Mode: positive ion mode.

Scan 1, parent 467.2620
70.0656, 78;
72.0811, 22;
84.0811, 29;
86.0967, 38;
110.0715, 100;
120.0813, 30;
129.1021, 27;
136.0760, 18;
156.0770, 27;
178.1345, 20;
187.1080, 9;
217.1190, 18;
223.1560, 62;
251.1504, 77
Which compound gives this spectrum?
Likely formula C21H34N6O6 ([M+H]+, ion C21H35N6O6+). Estimated probability 0.82. RT 35 s.
Peak assignments: 223.1560 = C11H19N4O+; 187.1080 = C8H15N2O3+; 178.1345 = C10H16N3+; 156.0770 = C6H10N3O2+; 136.0760 = C8H10NO+; 120.0813 = C8H10N+; 110.0715 = C5H8N3+; 86.0967 = C5H12N+; 84.0811 = C5H10N+; 72.0811 = C4H10N+; 70.0656 = C4H8N+
Chance of each structure for C21H34N6O6 [M+H]+: CC(C)CC(N)C(=O)NC(Cc1cnc[nH]1)C(=O)NC(C(=O)N1CCCC1C(=O)O)C(C)O (in silico) (0.08); CCC(C)C(N)C(=O)NC(Cc1cnc[nH]1)C(=O)NC(C(=O)N1CCCC1C(=O)O)C(C)O (in silico) (0.04); not listed (0.88)

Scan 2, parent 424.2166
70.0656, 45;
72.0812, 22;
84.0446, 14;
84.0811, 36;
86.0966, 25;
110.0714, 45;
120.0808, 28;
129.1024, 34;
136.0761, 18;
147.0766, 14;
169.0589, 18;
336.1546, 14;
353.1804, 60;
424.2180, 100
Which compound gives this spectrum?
Likely formula C17H31N5O6 ([M+Na]+, ion C17H31N5NaO6+). Likely class: Polypeptides. This scan alone may not settle the call. Estimated probability 0.92. RT 35 s.
Peak assignments: 424.2180 = precursor; 353.1804 = C14H26N4NaO5+; 169.0589 = C5H10N2NaO3+; 147.0766 = C5H11N2O3+; 136.0761 = C8H10NO+; 120.0808 = C8H10N+; 110.0714 = C5H8N3+; 86.0966 = C5H12N+; 84.0811 = C5H10N+; 84.0446 = C4H6NO+; 72.0812 = C4H10N+; 70.0656 = C4H8N+
Chance of each structure for C17H31N5O6 [M+Na]+: CCC(C)C(NC(=O)C(C)NC(=O)C(N)CCC(N)=O)C(=O)NC(C)C(=O)O (in silico) (0.12); CC(C)CC(NC(=O)C(C)NC(=O)C(N)CCC(N)=O)C(=O)NC(C)C(=O)O (in silico) (0.04); not listed (0.84)

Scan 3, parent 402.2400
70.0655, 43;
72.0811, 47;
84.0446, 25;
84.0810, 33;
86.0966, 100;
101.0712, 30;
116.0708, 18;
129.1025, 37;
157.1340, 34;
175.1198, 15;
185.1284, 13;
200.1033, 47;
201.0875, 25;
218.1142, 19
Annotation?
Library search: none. Ranked ion formulas (unconfirmed): C22H32N3O4+ (100% of fragment height). By mass alone: 157.1340 C8H17N2O+, 116.0708 C5H10NO2+, 101.0712 C4H9N2O+, 86.0966 C5H12N+, 84.0810 C5H10N+, 84.0446 C4H6NO+, 72.0811 C4H10N+, 70.0655 C4H8N+. RT 35 s.

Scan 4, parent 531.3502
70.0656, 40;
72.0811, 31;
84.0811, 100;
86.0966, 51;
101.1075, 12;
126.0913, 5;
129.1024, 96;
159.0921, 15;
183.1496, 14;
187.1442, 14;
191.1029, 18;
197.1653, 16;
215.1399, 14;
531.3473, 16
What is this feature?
Likely formula C24H46N6O7 ([M+H]+, ion C24H47N6O7+). Likely class: Carboxylic acids and derivatives. Estimated probability 0.80. RT 36 s.
Peak assignments: 531.3473 = precursor; 215.1399 = C10H19N2O3+; 197.1653 = C11H21N2O+; 191.1029 = C7H15N2O4+; 187.1442 = C9H19N2O2+; 183.1496 = C10H19N2O+; 159.0921 = C10H11N2+; 126.0913 = C7H12NO+; 101.1075 = C5H13N2+; 86.0966 = C5H12N+; 84.0811 = C5H10N+; 72.0811 = C4H10N+; 70.0656 = C4H8N+

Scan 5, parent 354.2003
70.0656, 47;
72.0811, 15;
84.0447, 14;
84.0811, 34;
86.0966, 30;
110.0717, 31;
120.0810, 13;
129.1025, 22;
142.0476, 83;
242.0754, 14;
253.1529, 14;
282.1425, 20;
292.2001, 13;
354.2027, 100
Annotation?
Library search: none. Ranked ion formulas (unconfirmed): C15H29N3NaO5+ (96% of fragment height). By mass alone: 120.0810 C8H10N+, 86.0966 C5H12N+, 84.0811 C5H10N+, 84.0447 C4H6NO+, 72.0811 C4H10N+, 70.0656 C4H8N+. RT 36 s.

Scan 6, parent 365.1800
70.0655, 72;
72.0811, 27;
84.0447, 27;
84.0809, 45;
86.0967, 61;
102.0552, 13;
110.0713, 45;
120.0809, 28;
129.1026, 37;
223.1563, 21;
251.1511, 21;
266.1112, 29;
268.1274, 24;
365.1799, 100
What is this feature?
Likely formula C15H26N4O5 ([M+Na]+, ion C15H26N4NaO5+). This ion alone may not settle the call. Estimated probability 0.85. RT 36 s.
Peak assignments: 365.1799 = precursor; 268.1274 = C10H19N3NaO4+; 266.1112 = C10H17N3NaO4+; 251.1511 = C12H19N4O2+; 223.1563 = C11H19N4O+; 120.0809 = C8H10N+; 110.0713 = C5H8N3+; 102.0552 = C4H8NO2+; 86.0967 = C5H12N+; 84.0809 = C5H10N+; 84.0447 = C4H6NO+; 72.0811 = C4H10N+; 70.0655 = C4H8N+

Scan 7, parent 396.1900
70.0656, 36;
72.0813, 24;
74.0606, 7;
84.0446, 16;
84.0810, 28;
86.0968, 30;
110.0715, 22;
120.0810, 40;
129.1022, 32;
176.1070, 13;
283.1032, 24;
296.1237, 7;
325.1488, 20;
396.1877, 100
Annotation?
Best ion formula, uncertain: C20H27N3NaO4+. This scan alone may not settle the call. Estimated probability 0.75. RT 37 s.
Peak assignments: 396.1877 = precursor; 176.1070 = C11H14NO+; 120.0810 = C8H10N+; 110.0715 = C5H8N3+; 86.0968 = C5H12N+; 84.0810 = C5H10N+; 84.0446 = C4H6NO+; 74.0606 = C3H8NO+; 72.0813 = C4H10N+; 70.0656 = C4H8N+

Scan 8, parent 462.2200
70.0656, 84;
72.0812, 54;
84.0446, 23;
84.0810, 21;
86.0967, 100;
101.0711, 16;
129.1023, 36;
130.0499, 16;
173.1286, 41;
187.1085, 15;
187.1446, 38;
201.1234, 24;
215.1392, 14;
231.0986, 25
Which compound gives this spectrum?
Best ion formula, uncertain: C18H32N5O9+. Estimated probability 0.72. RT 38 s.
Peak assignments: 231.0986 = C9H15N2O5+; 215.1392 = C10H19N2O3+; 201.1234 = C9H17N2O3+; 187.1446 = C9H19N2O2+; 187.1085 = C8H15N2O3+; 173.1286 = C8H17N2O2+; 130.0499 = C5H8NO3+; 101.0711 = C4H9N2O+; 86.0967 = C5H12N+; 84.0810 = C5H10N+; 84.0446 = C4H6NO+; 72.0812 = C4H10N+; 70.0656 = C4H8N+

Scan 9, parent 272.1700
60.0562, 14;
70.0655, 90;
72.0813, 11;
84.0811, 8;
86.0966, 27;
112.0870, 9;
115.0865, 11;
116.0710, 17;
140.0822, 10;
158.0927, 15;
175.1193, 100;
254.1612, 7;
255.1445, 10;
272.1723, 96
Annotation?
Tentatively Prolylarginine, N=C(N)NCCCC(NC(=O)C1CCCN1)C(=O)O or a related isomer (C11H21N5O3, [M+H]+). Likely class: Carboxylic acids and derivatives. Estimated probability 0.61. RT 38 s.
Peak assignments: 272.1723 = precursor; 255.1445 = C11H19N4O3+; 254.1612 = C11H20N5O2+; 175.1193 = C6H15N4O2+; 158.0927 = C6H12N3O2+; 140.0822 = C6H10N3O+; 116.0710 = C5H10NO2+; 115.0865 = C5H11N2O+; 112.0870 = C5H10N3+; 86.0966 = C5H12N+; 84.0811 = C5H10N+; 72.0813 = C4H10N+; 70.0655 = C4H8N+
Chance of each structure for C11H21N5O3 [M+H]+: Prolylarginine, N=C(N)NCCCC(NC(=O)C1CCCN1)C(=O)O (0.61); not listed (0.39)

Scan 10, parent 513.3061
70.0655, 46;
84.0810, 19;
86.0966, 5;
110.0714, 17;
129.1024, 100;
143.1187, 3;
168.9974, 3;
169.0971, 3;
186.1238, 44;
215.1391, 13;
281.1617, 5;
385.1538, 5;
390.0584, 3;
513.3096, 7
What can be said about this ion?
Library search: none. Formula: undetermined. By mass alone: 110.0714 C5H8N3+, 86.0966 C5H12N+, 84.0810 C5H10N+, 70.0655 C4H8N+. RT 39 s.

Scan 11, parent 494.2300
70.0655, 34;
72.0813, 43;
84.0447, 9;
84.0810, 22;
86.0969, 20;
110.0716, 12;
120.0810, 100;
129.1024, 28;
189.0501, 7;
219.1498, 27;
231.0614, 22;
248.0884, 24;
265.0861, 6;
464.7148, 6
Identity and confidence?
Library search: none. Formula: undetermined. By mass alone: 120.0810 C8H10N+, 86.0969 C5H12N+, 84.0810 C5H10N+, 84.0447 C4H6NO+, 72.0813 C4H10N+, 70.0655 C4H8N+. RT 39 s.

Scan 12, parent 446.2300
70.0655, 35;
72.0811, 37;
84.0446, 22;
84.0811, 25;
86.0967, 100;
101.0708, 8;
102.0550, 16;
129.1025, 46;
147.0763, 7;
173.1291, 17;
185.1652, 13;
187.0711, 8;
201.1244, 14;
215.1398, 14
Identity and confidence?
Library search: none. Ranked ion formulas (unconfirmed): C23H32N3O6+ (100% of fragment height). By mass alone: 147.0763 C5H11N2O3+, 102.0550 C4H8NO2+, 101.0708 C4H9N2O+, 86.0967 C5H12N+, 84.0811 C5H10N+, 84.0446 C4H6NO+, 72.0811 C4H10N+, 70.0655 C4H8N+. RT 40 s.

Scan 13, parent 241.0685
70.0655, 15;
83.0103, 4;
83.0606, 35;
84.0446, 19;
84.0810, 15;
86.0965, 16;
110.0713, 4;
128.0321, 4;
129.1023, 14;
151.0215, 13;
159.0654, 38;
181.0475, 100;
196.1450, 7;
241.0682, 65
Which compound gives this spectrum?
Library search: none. Formula: undetermined. Precursor loses C2H4O2 to 181.0475. By mass alone: 84.0446 C4H6NO+, 83.0606 C4H7N2+, 70.0655 C4H8N+. RT 41 s.

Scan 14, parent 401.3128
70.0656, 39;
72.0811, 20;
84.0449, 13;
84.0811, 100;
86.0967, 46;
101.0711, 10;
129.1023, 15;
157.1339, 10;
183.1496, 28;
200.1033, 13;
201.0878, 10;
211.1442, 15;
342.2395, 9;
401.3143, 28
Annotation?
Best ion formula, uncertain: C20H41N4O4+. Estimated probability 0.74. RT 41 s.
Peak assignments: 401.3143 = precursor; 342.2395 = C17H32N3O4+; 211.1442 = C11H19N2O2+; 201.0878 = C8H13N2O4+; 200.1033 = C8H14N3O3+; 183.1496 = C10H19N2O+; 157.1339 = C8H17N2O+; 101.0711 = C4H9N2O+; 86.0967 = C5H12N+; 84.0811 = C5H10N+; 84.0449 = C4H6NO+; 72.0811 = C4H10N+; 70.0656 = C4H8N+

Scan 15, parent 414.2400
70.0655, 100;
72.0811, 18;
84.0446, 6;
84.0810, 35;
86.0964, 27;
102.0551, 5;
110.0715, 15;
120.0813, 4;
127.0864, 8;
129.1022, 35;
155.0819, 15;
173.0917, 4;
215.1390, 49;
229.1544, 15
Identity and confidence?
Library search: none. Ranked ion formulas (unconfirmed): C23H32N3O4+ (95% of fragment height). By mass alone: 155.0819 C7H11N2O2+, 110.0715 C5H8N3+, 86.0964 C5H12N+, 84.0810 C5H10N+, 84.0446 C4H6NO+, 72.0811 C4H10N+, 70.0655 C4H8N+. RT 43 s.

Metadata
Organism: Mus musculus
Acquired on: Q Exactive
Study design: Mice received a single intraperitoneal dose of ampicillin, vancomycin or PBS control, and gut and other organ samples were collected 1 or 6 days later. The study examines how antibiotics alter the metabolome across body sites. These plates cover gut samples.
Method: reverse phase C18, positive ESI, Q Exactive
Material: duodenum
Extract: methanol-water (1:1)
Project: ABX 3D Mouse Plates 1-16
Tags: 3DMouse
